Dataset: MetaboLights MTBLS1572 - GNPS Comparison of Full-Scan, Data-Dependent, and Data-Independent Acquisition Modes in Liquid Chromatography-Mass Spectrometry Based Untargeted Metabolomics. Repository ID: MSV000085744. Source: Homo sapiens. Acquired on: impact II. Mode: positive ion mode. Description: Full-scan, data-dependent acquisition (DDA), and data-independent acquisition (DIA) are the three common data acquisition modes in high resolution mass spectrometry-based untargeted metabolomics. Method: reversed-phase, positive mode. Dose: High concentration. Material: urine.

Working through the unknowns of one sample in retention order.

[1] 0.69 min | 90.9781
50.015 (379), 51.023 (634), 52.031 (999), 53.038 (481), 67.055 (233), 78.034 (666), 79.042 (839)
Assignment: Unknown.

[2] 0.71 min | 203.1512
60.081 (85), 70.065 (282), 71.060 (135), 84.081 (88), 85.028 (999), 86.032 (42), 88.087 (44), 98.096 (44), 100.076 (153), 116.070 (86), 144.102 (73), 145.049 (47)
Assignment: C8H19N4O2+; most likely C8H18N4O2 as [M+H]+. No structure assigned. Likely class: Carboxylic acids and derivatives. Confidence 0.78.
Ranked candidates for C8H18N4O2 [M+H]+: Symmetric dimethylarginine, CN=C(NC)NCCCC(N)C(=O)O (21%); none of these (79%)
Peaks: 60.081 C3H10N+; 70.065 C4H8N+; 71.060 C3H7N2+; 84.081 C5H10N+; 85.028 C4H5O2+; 88.087 C3H10N3+; 98.096 C6H12N+; 100.076 C5H10NO+; 116.070 C5H10NO2+ (C3H9N3 lost); 144.102 C7H14NO2+ (CH5N3 lost)

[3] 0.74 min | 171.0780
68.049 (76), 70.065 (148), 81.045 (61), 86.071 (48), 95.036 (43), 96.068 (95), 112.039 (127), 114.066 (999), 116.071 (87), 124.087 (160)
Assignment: Ion formula probably C7H11N2O3+. Confidence 0.57.
Peaks: 68.049 C4H6N+; 70.065 C4H8N+; 81.045 C4H5N2+ (C3H6O3 lost); 112.039 C5H6NO2+ (C2H5NO lost)

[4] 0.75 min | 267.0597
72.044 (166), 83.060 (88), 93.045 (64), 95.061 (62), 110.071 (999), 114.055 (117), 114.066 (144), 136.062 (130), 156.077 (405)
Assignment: Small ions: 114.055 C5H8NO2+, 95.061 C5H7N2+, 83.060 C4H7N2+, 72.044 C3H6NO+.

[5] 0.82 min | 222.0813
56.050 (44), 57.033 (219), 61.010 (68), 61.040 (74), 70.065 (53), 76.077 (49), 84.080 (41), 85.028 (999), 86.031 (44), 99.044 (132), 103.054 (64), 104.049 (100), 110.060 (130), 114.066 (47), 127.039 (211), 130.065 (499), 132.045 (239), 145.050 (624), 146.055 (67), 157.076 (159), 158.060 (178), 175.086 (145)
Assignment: Small ions: 85.028 C4H5O2+, 57.033 C3H5O+.

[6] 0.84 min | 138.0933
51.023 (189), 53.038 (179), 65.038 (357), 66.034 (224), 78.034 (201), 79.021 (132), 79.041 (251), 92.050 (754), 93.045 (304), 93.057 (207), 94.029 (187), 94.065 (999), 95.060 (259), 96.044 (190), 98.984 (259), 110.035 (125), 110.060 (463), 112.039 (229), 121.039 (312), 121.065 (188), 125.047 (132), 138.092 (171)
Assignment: Ion formula probably C8H12NO+. This spectrum alone may not be enough to confirm it. Confidence 0.50.
Peaks: 51.023 C4H3+ (C4H9NO lost); 53.038 C4H5+ (C4H7NO lost); 65.038 C5H5+ (C3H7NO lost); 66.034 C4H4N+ (C4H8O lost); 78.034 C5H4N+ (C3H8O lost); 92.050 C6H6N+ (C2H6O lost); 94.029 C5H4NO+ (C3H8 lost); 94.065 C6H8N+ (C2H4O lost); 96.044 C5H6NO+ (C3H6 lost); 110.060 C6H8NO+ (C2H4 lost); 121.065 C8H9O+ (NH3 lost); 138.092 C8H12NO+ (precursor)

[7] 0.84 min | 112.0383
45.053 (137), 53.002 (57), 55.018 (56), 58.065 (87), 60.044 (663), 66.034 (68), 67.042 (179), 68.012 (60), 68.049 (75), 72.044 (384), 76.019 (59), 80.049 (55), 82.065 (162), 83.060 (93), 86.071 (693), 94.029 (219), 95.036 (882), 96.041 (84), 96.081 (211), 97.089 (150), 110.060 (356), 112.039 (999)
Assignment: Small ions: 72.044 C3H6NO+, 68.049 C4H6N+, 68.012 C3H2NO+, 66.034 C4H4N+, 60.044 C2H6NO+, 55.018 C3H3O+.

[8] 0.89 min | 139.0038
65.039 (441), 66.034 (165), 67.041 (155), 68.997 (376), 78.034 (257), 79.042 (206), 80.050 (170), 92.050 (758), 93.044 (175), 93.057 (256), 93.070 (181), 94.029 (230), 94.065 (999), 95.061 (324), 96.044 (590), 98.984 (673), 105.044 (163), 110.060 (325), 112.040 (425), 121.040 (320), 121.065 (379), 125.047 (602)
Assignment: Ion formula probably C6H3O4+. This spectrum alone may not be enough to confirm it. Much of the strong signal is not assigned to this ion.

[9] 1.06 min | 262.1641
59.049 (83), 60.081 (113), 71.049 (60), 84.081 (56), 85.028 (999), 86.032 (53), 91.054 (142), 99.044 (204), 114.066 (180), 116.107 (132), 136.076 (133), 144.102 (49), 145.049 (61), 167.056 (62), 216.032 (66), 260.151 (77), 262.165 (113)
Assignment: A weak lead: CAR 5:0;O, C12H23NO5, [M+H]+. Confidence 0.58.
Peaks: 59.049 C3H7O+; 60.081 C3H10N+; 71.049 C4H7O+; 84.081 C5H10N+; 85.028 C4H5O2+; 91.054 C7H7+; 99.044 C5H7O2+; 116.107 C6H14NO+; 136.076 C8H10NO+; 144.102 C7H14NO2+; 145.049 C6H9O4+; 262.165 C12H24NO5+ (precursor)

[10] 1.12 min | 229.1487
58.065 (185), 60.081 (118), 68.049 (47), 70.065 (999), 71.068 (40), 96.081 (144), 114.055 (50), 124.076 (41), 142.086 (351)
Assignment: Small ions: 96.081 C6H10N+, 70.065 C4H8N+, 60.081 C3H10N+, 58.065 C3H8N+. Often a marker: 70.065 (proline immonium); isomers are possible.

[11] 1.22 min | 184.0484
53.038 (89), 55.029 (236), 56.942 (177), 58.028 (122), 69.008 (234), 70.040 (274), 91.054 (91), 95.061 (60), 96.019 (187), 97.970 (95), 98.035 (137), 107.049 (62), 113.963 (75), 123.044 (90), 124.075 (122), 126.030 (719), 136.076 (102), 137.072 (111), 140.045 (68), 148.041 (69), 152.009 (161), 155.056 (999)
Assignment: C5H6N5O3+; most likely C5H5N5O3 as [M+H]+. No structure assigned. Confidence 0.80.
Ranked candidates for C5H5N5O3 [M+H]+: 1-amino-7,9-dihydro-3H-purine-2,6,8-trione, Nn1c(=O)[nH]c2[nH]c(=O)[nH]c2c1=O (39%); none of these (61%)
Peaks: 55.029 C2H3N2+; 58.028 C2H4NO+; 69.008 C2HN2O+; 96.019 C3H2N3O+ (C2H4N2O2 lost); 98.035 C3H4N3O+ (C2H2N2O2 lost); 126.030 C4H4N3O2+ (CH2N2O lost)

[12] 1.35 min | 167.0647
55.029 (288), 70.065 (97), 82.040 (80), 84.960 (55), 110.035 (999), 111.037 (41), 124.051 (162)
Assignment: Small ions: 55.029 C2H3N2+.

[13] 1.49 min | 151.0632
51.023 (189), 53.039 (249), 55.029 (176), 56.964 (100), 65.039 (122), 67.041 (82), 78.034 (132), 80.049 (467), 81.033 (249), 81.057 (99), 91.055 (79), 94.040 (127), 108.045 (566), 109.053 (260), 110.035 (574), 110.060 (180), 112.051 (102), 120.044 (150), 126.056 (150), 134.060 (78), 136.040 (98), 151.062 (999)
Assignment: Ion formula probably C6H7N4O+. Confidence 0.70.
Peaks: 51.023 C4H3+; 53.039 C4H5+ (C2H2N4O lost); 55.029 C2H3N2+ (C4H4N2O lost); 78.034 C5H4N+ (CH3N3O lost); 80.049 C5H6N+ (CHN3O lost); 94.040 C4H4N3+ (C2H3NO lost); 110.035 C4H4N3O+ (C2H3N lost); 112.051 C4H6N3O+ (C2HN lost); 151.062 C6H7N4O+ (precursor)

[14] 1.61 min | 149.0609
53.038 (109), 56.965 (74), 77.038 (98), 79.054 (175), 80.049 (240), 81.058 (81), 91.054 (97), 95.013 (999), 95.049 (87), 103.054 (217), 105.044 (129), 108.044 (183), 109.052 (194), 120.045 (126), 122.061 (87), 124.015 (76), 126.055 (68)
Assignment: C9H9O2+; most likely C9H8O2 as [M+H]+. No structure assigned. Confidence 0.83.
Peaks: 53.038 C4H5+ (C5H4O2 lost); 77.038 C6H5+ (C3H4O2 lost); 79.054 C6H7+ (C3H2O2 lost); 91.054 C7H7+ (C2H2O2 lost); 95.013 C5H3O2+ (C4H6 lost); 95.049 C6H7O+ (C3H2O lost); 103.054 C8H7+ (CH2O2 lost)

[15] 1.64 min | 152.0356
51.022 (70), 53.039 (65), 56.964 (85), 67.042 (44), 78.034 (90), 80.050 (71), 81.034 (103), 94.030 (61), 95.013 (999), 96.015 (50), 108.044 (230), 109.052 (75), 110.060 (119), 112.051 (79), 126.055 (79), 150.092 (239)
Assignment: Ion formula probably C7H6NO3+. This ion alone may not settle the call. Confidence 0.87.
Peaks: 51.022 C4H3+; 53.039 C4H5+ (C3HNO3 lost); 78.034 C5H4N+ (C2H2O3 lost); 80.050 C5H6N+ (C2O3 lost); 81.034 C5H5O+ (C2HNO2 lost); 94.030 C5H4NO+ (C2H2O2 lost); 95.013 C5H3O2+ (C2H3NO lost); 108.044 C6H6NO+ (CO2 lost)

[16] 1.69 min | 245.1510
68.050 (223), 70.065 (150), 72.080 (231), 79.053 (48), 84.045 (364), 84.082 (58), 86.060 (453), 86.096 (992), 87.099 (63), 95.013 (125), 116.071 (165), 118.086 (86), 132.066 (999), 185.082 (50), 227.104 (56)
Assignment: Tentatively CC(C)CC(N)C(=O)N1CC(O)CC1C(=O)O or a related isomer (C11H20N2O4, [M+H]+). Likely class: Carboxylic acids and derivatives. Confidence 0.66.
Ranked candidates for C11H20N2O4 [M+H]+: CC(C)CC(N)C(=O)N1CC(O)CC1C(=O)O (66%); isoleucyl-hydroxyproline, CCC(C)C(N)C(=O)N1CC(O)CC1C(=O)O (13%); none of these (21%)
Peaks: 68.050 C4H6N+; 70.065 C4H8N+; 72.080 C4H10N+; 84.045 C4H6NO+; 84.082 C5H10N+; 86.060 C4H8NO+; 86.096 C5H12N+; 95.013 C5H3O2+; 116.071 C5H10NO2+; 118.086 C5H12NO2+; 132.066 C5H10NO3+; 185.082 C9H13O4+ (C2H8N2 lost)

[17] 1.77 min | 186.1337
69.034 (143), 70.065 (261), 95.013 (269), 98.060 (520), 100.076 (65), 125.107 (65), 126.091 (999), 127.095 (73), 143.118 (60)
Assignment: Likely N-[3-(2-oxopyrrolidin-1-yl)propyl]acetamide, CC(=O)NCCCN1CCCC1=O (C9H16N2O2, [M+H]+). Likely class: Pyrrolidines. The selected precursor is its M+1 isotope peak. Confidence 0.72.

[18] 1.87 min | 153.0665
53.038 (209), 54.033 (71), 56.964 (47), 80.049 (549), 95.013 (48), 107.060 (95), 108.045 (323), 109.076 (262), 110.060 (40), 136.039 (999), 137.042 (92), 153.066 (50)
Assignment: Likely N1-Methyl-4-pyridone-3-carboxamide, Cn1ccc(=O)c(C(N)=O)c1 (C7H8N2O2, [M+H]+). Likely class: Pyridines and derivatives. Confidence 0.76.
Ranked candidates for C7H8N2O2 [M+H]+: N1-Methyl-4-pyridone-3-carboxamide, Cn1ccc(=O)c(C(N)=O)c1 (76%); none of these (24%)
Peaks: 53.038 C4H5+; 54.033 C3H4N+ (C4H5NO2 lost); 80.049 C5H6N+ (C2H3NO2 lost); 95.013 C5H3O2+ (C2H6N2 lost); 107.060 C6H7N2+ (CH2O2 lost); 108.045 C6H6NO+ (CH3NO lost); 109.076 C6H9N2+ (CO2 lost); 110.060 C6H8NO+ (HNCO lost); 136.039 C7H6NO2+ (NH3 lost); 153.066 C7H9N2O2+ (precursor)

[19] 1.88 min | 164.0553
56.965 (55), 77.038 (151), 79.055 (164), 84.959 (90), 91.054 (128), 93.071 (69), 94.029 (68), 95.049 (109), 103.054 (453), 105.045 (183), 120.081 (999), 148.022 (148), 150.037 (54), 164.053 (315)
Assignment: Candidate ion formulas, none certain: C9H10NS+ 0.29. Small ions: 79.055 C6H7+.

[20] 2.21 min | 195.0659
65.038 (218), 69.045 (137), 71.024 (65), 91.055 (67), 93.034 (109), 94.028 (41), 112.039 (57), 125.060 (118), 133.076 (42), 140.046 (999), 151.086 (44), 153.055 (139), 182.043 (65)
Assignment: Ion formula probably C10H11O4+. Confidence 0.83.
Peaks: 65.038 C5H5+; 91.055 C7H7+; 93.034 C6H5O+; 125.060 C7H9O2+ (C3H2O2 lost); 153.055 C8H9O3+ (C2H2O lost)

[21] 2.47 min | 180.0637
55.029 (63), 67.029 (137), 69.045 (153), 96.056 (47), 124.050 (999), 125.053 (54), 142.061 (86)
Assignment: Ion formula probably C7H11NNaO3+. This ion alone may not settle the call. Confidence 0.86.

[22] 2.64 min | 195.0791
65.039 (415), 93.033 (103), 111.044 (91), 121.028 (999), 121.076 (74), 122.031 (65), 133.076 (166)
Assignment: Candidate ion formulas, none certain: C9H11N2O3+ 0.38. Small ions: 65.039 C5H5+.
